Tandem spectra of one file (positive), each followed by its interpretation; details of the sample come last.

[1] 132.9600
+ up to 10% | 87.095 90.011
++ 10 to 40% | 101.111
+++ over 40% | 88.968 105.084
Likely inorganic or metal-containing ion. A better scan would help confirm this. Retention 11.2 min.

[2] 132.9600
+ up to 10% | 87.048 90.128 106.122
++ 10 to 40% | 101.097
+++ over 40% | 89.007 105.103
Likely inorganic or metal-containing ion. A better scan would help confirm this. Retention 11.2 min.

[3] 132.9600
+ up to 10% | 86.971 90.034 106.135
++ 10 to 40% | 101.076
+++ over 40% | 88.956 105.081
Likely inorganic or metal-containing ion. A better scan would help confirm this. Retention 11.2 min.

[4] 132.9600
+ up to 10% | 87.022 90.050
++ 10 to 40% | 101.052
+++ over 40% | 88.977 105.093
Likely inorganic or metal-containing ion. A better scan would help confirm this. Retention 11.2 min.

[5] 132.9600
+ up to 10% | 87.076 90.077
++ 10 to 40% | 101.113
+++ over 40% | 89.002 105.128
Likely inorganic or metal-containing ion. A better scan would help confirm this. Retention 11.2 min.

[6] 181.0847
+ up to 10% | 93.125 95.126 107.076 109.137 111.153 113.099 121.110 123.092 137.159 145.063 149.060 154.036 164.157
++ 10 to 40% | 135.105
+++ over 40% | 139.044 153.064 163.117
Tentative composition C10H13O3+. A better scan would help confirm this. Much of the strong signal is not assigned to this ion. Retention 11.2 min.

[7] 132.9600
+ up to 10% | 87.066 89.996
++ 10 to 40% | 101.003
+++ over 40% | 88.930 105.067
Likely inorganic or metal-containing ion. A better scan would help confirm this. Retention 11.3 min.

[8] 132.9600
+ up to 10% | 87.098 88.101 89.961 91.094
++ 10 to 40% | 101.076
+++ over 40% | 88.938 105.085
Likely inorganic or metal-containing ion. A better scan would help confirm this. Retention 11.3 min.

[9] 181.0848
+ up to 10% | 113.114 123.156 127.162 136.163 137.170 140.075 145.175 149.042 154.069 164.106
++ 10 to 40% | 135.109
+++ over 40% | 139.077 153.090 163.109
Tentative composition C10H13O3+. A better scan would help confirm this. Much of the strong signal is not assigned to this ion. Retention 11.3 min.

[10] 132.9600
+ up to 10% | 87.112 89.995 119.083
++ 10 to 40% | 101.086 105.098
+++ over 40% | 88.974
Likely inorganic or metal-containing ion. A better scan would help confirm this. Retention 11.3 min.

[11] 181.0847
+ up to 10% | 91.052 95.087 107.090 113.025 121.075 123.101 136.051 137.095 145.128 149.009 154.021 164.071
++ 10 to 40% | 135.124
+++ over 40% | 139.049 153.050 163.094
Tentative composition C10H13O3+. A better scan would help confirm this. Much of the strong signal is not assigned to this ion. Retention 11.3 min.

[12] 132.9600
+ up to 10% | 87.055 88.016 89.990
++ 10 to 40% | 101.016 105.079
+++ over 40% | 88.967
Likely inorganic or metal-containing ion. A better scan would help confirm this. Retention 11.3 min.

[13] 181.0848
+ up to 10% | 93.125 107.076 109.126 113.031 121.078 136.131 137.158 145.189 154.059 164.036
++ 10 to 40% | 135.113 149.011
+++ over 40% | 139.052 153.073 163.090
Tentative composition C10H13O3+. A better scan would help confirm this. Much of the strong signal is not assigned to this ion. Retention 11.3 min.

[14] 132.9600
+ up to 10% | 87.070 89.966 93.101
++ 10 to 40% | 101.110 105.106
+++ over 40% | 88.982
Likely inorganic or metal-containing ion. A better scan would help confirm this. Retention 11.3 min.

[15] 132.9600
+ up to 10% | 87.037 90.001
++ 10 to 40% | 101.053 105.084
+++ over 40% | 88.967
Likely inorganic or metal-containing ion. A better scan would help confirm this. Retention 11.3 min.

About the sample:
Source: Homo sapiens
Mass spectrometer: LTQ Orbitrap Velos (Thermo Scientific)
Material: maternal plasma
Study: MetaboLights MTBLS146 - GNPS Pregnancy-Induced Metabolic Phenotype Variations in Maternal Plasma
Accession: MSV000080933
